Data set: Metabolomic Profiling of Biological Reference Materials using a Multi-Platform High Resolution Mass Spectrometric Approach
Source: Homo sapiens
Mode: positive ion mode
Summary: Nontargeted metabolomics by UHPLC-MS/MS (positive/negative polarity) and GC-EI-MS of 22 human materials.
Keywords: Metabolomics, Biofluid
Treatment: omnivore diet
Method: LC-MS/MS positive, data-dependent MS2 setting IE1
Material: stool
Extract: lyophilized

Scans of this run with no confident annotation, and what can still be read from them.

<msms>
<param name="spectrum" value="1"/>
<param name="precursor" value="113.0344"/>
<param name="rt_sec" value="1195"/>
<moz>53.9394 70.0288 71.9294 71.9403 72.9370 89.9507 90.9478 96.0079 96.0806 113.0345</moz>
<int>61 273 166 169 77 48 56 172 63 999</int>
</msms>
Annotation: Likely formula C4H4N2O2 ([M+H]+, ion C4H5N2O2+).

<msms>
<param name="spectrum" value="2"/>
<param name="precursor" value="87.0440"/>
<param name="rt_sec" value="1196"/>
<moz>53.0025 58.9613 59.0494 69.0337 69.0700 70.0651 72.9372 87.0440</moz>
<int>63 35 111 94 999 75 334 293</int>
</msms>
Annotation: Ion formula C4H7O2+; adduct and structure open. Possibly formed in the source.

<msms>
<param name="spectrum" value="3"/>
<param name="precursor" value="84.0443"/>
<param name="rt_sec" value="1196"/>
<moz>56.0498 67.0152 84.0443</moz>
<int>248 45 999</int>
<ion>"C3H6N+ (loss of CO)" "" "C4H6NO+ (precursor)"</ion>
</msms>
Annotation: Likely formula C4H5NO ([M+H]+, ion C4H6NO+). A better scan would help confirm this.
Structure candidates for C4H5NO [M+H]+, most likely first: 0.07 3-methylideneazetidin-2-one, C=C1CNC1=O; 0.03 2,3-dihydroazete-4-carbaldehyde, O=CC1=NCC1; 0.90 not listed

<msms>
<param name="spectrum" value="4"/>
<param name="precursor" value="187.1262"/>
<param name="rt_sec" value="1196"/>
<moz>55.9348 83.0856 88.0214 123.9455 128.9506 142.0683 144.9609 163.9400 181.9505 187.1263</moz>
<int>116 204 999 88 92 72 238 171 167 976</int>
<ion>"" "C6H11+" "C3H6NS+ (loss of C6H13N)" "" "" "C7H12NS+ (loss of C2H7N)" "" "" "" "C9H19N2S+ (precursor)"</ion>
</msms>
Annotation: Ion formula probably C9H19N2S+. The call may need more than this one scan.
Structure candidates for C9H18N2S [M+H]+, most likely first: 0.41 3-cyclohexyl-1,1-dimethylthiourea, CN(C)C(=S)NC1CCCCC1; 0.59 not listed

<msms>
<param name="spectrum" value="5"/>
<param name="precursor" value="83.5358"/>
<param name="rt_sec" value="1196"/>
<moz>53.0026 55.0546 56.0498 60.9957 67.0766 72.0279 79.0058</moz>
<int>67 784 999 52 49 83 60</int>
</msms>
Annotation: No formula scored well. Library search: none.

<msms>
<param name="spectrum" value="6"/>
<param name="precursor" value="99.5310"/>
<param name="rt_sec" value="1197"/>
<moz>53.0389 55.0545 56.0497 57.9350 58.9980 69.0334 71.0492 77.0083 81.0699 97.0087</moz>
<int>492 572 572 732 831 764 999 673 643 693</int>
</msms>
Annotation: No formula scored well. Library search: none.

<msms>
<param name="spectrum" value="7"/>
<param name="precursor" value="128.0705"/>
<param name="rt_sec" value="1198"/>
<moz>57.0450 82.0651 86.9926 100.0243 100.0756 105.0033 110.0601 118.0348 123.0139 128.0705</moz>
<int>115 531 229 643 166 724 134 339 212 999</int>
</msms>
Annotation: Ion formula probably C6H10NO2+.

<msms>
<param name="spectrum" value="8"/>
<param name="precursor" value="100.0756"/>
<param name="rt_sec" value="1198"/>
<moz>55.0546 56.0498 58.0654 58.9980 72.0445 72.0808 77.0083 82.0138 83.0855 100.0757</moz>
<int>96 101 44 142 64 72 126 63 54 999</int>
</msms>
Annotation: Ion formula C5H10NO+; adduct and structure open.

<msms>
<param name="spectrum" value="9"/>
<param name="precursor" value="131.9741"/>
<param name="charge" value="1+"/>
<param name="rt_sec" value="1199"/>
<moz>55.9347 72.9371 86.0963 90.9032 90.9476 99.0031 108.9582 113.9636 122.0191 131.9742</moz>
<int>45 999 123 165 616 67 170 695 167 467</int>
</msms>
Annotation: Likely inorganic or metal-containing ion.

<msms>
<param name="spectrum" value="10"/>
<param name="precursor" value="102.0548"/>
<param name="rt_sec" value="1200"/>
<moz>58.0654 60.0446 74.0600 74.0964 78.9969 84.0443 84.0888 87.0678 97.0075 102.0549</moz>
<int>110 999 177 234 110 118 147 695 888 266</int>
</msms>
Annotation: Ion formula C4H8NO2+; adduct and structure open.
